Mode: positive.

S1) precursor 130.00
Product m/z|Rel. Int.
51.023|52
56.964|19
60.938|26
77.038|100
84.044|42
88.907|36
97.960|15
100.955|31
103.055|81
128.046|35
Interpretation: Likely inorganic or metal-containing ion. This scan alone may not settle the call. (p = 0.78). RT = 6.2 min

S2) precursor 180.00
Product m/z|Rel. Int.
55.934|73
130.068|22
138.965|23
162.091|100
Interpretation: Likely inorganic or metal-containing ion. This scan alone may not settle the call. (p = 0.78). RT = 6.2 min

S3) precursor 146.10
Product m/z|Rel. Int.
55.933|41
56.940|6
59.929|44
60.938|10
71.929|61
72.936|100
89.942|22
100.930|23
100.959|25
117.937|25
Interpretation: Likely inorganic or metal-containing ion. (p = 0.80). RT = 6.2 min

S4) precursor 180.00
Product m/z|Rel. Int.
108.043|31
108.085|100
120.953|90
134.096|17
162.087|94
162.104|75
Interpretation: Likely inorganic or metal-containing ion. This scan alone may not settle the call. (p = 0.78). RT = 6.2 min

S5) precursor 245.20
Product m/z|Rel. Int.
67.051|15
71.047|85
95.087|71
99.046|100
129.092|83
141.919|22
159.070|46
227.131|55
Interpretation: Likely inorganic or metal-containing ion. This scan alone may not settle the call. (p = 0.78). RT = 6.2 min

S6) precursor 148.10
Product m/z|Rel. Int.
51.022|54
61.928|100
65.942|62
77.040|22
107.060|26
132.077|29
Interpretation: Likely inorganic or metal-containing ion. This scan alone may not settle the call. (p = 0.78). RT = 6.3 min

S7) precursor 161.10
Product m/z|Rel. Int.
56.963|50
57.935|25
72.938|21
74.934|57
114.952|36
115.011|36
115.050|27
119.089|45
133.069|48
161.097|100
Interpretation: Likely inorganic or metal-containing ion. This scan alone may not settle the call. (p = 0.78). RT = 6.2 min

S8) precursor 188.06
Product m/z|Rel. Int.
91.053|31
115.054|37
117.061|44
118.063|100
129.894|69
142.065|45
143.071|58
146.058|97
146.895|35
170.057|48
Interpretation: Likely inorganic or metal-containing ion. This scan alone may not settle the call. (p = 0.78). RT = 6.3 min

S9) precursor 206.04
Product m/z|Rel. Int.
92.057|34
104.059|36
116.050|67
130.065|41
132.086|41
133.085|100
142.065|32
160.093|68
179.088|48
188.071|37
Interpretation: Small ions: 130.065 C9H8N+. Possible markers: 130.065 (indole methylene). No confident formula. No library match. RT = 6.2 min

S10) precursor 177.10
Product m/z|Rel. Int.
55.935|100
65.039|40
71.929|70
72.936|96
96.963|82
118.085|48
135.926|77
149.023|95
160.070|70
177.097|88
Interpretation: Likely inorganic or metal-containing ion. This scan alone may not settle the call. (p = 0.78). RT = 6.2 min

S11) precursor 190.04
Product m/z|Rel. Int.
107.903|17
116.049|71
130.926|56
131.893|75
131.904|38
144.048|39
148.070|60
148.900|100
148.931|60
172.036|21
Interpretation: Likely inorganic or metal-containing ion. This scan alone may not settle the call. (p = 0.78). RT = 6.3 min

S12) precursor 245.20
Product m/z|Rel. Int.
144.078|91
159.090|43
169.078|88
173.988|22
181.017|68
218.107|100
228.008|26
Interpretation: Likely inorganic or metal-containing ion. This scan alone may not settle the call. (p = 0.78). RT = 6.3 min

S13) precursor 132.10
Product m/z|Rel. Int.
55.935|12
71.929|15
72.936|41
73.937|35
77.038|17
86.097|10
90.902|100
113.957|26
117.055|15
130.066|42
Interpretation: No confident formula. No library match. RT = 6.2 min

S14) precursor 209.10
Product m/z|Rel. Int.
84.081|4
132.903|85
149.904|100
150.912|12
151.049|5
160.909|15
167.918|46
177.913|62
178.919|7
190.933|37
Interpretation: Likely inorganic or metal-containing ion. (p = 0.80). RT = 6.2 min

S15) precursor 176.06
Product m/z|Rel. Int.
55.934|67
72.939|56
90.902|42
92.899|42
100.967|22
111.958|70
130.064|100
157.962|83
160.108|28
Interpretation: Likely inorganic or metal-containing ion. This scan alone may not settle the call. (p = 0.78). RT = 6.3 min

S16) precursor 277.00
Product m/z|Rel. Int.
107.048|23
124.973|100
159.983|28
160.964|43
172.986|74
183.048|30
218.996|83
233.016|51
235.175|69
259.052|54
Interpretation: Likely inorganic or metal-containing ion. This scan alone may not settle the call. (p = 0.78). RT = 6.2 min

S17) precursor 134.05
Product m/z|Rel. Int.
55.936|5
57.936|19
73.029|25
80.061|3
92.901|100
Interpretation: Likely inorganic or metal-containing ion. This scan alone may not settle the call. (p = 0.78). RT = 6.3 min

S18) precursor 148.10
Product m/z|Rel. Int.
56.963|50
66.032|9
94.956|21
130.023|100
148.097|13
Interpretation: Likely inorganic or metal-containing ion. This scan alone may not settle the call. (p = 0.75). RT = 6.2 min

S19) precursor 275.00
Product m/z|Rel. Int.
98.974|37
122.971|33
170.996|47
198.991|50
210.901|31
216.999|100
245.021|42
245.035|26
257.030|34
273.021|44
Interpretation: Likely inorganic or metal-containing ion. This scan alone may not settle the call. (p = 0.78). RT = 6.3 min

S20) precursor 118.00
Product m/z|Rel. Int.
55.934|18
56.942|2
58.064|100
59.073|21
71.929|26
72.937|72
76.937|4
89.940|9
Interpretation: Likely inorganic or metal-containing ion. (p = 0.80). RT = 6.2 min

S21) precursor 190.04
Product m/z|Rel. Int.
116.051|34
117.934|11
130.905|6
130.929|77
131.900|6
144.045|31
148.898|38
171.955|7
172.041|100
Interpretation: Likely inorganic or metal-containing ion. This scan alone may not settle the call. (p = 0.78). RT = 6.2 min

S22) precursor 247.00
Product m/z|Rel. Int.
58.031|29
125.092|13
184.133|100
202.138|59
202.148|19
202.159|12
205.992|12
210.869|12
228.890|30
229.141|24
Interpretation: Likely inorganic or metal-containing ion. This scan alone may not settle the call. (p = 0.78). RT = 6.2 min

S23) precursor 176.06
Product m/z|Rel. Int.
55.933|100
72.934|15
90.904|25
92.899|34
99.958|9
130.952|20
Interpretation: Likely inorganic or metal-containing ion. (p = 0.80). RT = 6.2 min

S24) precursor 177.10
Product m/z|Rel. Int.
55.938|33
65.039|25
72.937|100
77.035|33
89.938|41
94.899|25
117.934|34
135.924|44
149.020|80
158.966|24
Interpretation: Likely inorganic or metal-containing ion. This scan alone may not settle the call. (p = 0.78). RT = 6.2 min

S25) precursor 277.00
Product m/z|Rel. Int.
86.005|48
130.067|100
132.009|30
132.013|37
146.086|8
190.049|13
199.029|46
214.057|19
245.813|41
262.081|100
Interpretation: Likely inorganic or metal-containing ion. This scan alone may not settle the call. (p = 0.78). RT = 6.2 min

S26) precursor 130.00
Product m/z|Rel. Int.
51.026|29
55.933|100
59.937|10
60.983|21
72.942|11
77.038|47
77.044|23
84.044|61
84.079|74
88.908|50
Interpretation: Likely inorganic or metal-containing ion. This scan alone may not settle the call. (p = 0.78). RT = 6.2 min

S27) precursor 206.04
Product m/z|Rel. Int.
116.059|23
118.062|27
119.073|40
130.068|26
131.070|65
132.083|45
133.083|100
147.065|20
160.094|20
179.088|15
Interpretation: No confident formula. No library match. RT = 6.3 min

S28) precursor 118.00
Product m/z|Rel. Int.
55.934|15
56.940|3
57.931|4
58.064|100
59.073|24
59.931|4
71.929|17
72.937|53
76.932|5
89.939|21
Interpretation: Likely inorganic or metal-containing ion. (p = 0.80). RT = 6.2 min

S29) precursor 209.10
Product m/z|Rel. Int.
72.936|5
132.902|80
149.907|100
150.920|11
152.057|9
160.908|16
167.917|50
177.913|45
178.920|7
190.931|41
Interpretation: Likely inorganic or metal-containing ion. (p = 0.80). RT = 6.3 min

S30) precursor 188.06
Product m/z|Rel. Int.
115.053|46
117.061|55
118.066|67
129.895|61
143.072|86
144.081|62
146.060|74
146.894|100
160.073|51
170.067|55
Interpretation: Likely inorganic or metal-containing ion. This scan alone may not settle the call. (p = 0.78). RT = 6.2 min

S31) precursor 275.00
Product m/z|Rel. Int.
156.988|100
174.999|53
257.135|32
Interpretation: Likely inorganic or metal-containing ion. This scan alone may not settle the call. (p = 0.78). RT = 6.2 min

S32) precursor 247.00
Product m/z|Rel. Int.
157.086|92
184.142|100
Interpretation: Likely inorganic or metal-containing ion. This scan alone may not settle the call. (p = 0.78). RT = 6.3 min

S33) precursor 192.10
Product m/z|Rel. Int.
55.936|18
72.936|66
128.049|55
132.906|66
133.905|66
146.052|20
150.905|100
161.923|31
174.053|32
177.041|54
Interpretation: Likely inorganic or metal-containing ion. (p = 0.80). RT = 6.2 min

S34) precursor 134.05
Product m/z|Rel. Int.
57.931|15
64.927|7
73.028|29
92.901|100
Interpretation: Likely inorganic or metal-containing ion. This scan alone may not settle the call. (p = 0.78). RT = 6.2 min

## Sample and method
Sample origin: Mus musculus
MS platform: ABI Sciex 5600 TripleTOF
Preparation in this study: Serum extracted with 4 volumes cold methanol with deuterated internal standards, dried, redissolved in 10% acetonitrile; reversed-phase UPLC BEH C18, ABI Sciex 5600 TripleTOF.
Material: serum
Genotype: Ahr knockout (Ahr-/-)
Treatment: none (chow diet)
Sample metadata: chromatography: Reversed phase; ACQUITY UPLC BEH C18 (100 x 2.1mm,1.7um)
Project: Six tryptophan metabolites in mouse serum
